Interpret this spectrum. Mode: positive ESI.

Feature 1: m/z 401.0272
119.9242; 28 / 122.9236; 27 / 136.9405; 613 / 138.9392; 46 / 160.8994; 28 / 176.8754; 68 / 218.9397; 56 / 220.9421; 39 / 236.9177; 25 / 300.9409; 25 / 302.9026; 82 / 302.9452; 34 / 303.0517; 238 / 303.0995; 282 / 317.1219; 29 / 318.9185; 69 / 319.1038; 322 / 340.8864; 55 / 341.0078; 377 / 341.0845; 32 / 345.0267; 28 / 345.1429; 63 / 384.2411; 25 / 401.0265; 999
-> Mass differences fit C2H4O2 to 341.0078, H3PO4 to 303.0517. Formula: undetermined. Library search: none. Observed at 0.5 min.

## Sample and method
Organism: Mus musculus
Strain: C57BL/6
Material: sciatic nerve
Treatment: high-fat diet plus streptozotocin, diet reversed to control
Time: 24 weeks of age
Title: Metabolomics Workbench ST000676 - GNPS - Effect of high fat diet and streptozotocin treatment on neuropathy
